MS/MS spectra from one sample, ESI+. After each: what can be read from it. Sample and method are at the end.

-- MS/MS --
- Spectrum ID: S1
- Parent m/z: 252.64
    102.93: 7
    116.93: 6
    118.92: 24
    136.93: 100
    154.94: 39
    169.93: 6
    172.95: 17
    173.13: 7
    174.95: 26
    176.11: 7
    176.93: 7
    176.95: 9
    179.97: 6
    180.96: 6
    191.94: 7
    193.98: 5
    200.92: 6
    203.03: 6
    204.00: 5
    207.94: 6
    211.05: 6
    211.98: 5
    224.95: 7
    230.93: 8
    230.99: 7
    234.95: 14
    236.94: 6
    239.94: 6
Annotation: Reads as inorganic or metal-containing ion. Estimated probability 0.65. Elutes at 415 s.

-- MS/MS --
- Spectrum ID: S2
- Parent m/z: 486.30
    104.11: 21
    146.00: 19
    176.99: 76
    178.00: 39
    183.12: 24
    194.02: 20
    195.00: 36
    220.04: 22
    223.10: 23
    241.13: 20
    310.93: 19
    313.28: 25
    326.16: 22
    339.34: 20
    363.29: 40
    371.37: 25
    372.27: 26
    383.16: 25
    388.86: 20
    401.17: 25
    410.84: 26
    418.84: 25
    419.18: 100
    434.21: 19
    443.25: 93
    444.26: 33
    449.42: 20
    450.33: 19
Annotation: Ion formula probably C23H46NNaO6P+. This ion alone may not settle the call. Elutes at 389 s.

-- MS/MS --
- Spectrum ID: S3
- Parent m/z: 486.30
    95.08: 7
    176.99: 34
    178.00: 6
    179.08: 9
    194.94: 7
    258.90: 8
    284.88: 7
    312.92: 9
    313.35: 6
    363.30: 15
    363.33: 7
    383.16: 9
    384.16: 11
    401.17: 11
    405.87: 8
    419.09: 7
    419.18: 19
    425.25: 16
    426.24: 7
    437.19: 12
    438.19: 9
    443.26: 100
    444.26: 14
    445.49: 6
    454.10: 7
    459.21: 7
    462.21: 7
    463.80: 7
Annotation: Ion formula probably C23H46NNaO6P+. This ion alone may not settle the call. Elutes at 388 s.

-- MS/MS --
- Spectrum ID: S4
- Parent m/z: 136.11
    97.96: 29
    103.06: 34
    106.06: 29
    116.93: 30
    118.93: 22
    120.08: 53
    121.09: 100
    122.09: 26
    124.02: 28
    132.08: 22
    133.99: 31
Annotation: Ion formula probably C9H14N+. A better scan would help confirm this. Elutes at 411 s.

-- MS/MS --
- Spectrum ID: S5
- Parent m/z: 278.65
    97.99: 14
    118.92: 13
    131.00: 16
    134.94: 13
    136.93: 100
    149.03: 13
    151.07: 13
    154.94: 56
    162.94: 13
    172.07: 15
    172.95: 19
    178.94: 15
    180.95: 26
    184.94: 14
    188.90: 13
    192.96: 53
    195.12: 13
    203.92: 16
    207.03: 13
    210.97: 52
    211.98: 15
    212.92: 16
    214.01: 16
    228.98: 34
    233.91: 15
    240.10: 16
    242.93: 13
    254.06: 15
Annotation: Reads as inorganic or metal-containing ion. Estimated probability 0.65. Elutes at 404 s.

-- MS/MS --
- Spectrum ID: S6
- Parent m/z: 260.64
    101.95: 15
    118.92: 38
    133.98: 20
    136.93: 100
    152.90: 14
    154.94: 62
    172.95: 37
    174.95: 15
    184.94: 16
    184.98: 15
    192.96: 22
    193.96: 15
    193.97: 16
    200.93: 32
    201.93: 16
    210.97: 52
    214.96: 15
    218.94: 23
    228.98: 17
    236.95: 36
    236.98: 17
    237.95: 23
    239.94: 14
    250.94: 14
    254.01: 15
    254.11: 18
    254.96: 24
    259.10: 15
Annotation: Reads as inorganic or metal-containing ion. Estimated probability 0.65. Elutes at 404 s.

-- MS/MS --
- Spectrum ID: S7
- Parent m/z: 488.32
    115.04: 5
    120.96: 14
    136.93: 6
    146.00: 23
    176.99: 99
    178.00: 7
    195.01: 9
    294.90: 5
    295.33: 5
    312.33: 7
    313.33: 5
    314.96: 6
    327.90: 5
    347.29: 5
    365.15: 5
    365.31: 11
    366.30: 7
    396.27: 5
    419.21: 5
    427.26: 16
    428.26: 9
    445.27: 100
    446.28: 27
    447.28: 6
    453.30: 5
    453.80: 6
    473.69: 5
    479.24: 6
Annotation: Ion formula probably C23H48NNaO6P+. Estimated probability 0.58. Elutes at 416 s.

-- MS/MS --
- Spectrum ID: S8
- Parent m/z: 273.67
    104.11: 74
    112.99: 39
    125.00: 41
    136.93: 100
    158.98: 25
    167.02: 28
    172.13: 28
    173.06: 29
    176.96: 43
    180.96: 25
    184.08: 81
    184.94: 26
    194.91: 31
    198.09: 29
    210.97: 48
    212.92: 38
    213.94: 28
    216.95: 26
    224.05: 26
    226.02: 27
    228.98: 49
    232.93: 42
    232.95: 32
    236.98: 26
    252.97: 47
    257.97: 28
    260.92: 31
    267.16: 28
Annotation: Reads as inorganic or metal-containing ion. Estimated probability 0.65. Elutes at 393 s.

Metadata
Organism or sample type: Homo sapiens
Instrument: maXis
Preparation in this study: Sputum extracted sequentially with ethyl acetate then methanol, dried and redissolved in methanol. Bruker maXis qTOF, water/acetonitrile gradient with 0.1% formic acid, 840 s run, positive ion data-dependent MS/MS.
Extract: ethyl acetate then methanol
Clinical group: cystic fibrosis
Method: Bruker maXis qTOF, positive mode, LC-MS/MS
Material: sputum
Study: CF Sputum Samples Exacerbation Longitudinal
